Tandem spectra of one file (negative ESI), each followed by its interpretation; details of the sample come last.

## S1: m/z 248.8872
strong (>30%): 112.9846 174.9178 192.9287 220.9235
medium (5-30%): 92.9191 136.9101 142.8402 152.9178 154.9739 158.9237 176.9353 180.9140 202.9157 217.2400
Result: Reads as inorganic or metal-containing ion. The spectrum may be mixed. Retention time: 3.9 min. CE 40.

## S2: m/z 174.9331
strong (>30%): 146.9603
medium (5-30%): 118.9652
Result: Reads as inorganic or metal-containing ion. The spectrum may be mixed. Retention time: 3.9 min. CE 40.

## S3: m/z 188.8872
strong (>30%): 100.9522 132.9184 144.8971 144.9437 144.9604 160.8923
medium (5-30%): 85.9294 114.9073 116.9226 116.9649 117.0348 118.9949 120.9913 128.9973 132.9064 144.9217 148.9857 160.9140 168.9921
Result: Reads as inorganic or metal-containing ion. The spectrum may be mixed. Retention time: 3.9 min. CE 40.

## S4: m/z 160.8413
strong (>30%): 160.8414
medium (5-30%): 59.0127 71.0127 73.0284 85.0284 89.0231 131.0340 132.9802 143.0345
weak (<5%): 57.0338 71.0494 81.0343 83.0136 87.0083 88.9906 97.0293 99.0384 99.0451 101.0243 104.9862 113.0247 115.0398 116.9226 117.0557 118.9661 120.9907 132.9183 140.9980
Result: Unassigned. The spectrum may be mixed. Retention time: 4.0 min. CE 40.

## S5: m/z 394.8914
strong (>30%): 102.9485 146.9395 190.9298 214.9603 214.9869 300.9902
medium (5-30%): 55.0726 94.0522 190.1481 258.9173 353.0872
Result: Reads as inorganic or metal-containing ion. A better scan would help confirm this. Retention time: 4.1 min. CE 40.

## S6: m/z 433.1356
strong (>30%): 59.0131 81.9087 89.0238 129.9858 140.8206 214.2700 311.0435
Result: Tentative composition C18H25O12-. Much of the strong signal is not assigned to this ion. Retention time: 4.1 min. CE 40.

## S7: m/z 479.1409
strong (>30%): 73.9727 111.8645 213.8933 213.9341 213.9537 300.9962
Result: Tentative composition C19H27O14-. Another ion of the same compound would help confirm this. Much of the strong signal is not assigned to this ion. Retention time: 4.1 min. CE 40.

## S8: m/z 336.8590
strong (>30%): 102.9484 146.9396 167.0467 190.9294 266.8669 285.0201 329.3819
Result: Reads as inorganic or metal-containing ion. Retention time: 4.2 min. CE 40.

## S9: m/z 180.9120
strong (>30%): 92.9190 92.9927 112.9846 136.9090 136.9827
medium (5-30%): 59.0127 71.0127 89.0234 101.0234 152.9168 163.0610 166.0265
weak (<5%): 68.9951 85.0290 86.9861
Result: No confident match or formula. The spectrum may be mixed. Retention time: 4.2 min. CE 40.

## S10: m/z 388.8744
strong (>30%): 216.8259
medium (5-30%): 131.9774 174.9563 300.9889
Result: Reads as inorganic or metal-containing ion. Retention time: 4.4 min. CE 40.

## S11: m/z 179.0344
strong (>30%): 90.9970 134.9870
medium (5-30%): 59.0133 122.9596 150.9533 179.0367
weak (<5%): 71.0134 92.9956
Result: Tentative composition C9H7O4-. This spectrum alone may not be enough to confirm it. Much of the strong signal is not assigned to this ion. The spectrum may be mixed. Retention time: 4.5 min. CE 40.

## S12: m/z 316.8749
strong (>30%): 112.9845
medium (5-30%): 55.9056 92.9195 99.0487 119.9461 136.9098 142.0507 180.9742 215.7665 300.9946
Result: Reads as inorganic or metal-containing ion. The spectrum may be mixed. Retention time: 4.5 min. CE 40.

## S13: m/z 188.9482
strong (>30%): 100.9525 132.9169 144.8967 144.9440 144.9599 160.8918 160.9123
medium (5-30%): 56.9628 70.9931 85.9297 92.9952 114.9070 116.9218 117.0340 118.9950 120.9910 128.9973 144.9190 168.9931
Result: Reads as inorganic or metal-containing ion. The spectrum may be mixed. Retention time: 4.5 min. CE 40.

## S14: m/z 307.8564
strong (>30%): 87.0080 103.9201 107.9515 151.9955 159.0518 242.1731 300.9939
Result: Tentative composition C7H4Br2NO3-. Much of the strong signal is not assigned to this ion. The spectrum may be mixed. Retention time: 4.5 min. CE 40.

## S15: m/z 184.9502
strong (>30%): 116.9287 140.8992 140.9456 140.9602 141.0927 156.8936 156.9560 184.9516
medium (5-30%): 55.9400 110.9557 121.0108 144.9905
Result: Reads as inorganic or metal-containing ion. The spectrum may be mixed. Retention time: 4.5 min. CE 40.

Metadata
Organism or sample type: Triticum aestivum
Acquired on: Thermo Q Exactive HF-X Orbitrap
Material: grain
Strain: Zhengmai 7698
Extract: 80% methanol
Method: negative polarity, C18
This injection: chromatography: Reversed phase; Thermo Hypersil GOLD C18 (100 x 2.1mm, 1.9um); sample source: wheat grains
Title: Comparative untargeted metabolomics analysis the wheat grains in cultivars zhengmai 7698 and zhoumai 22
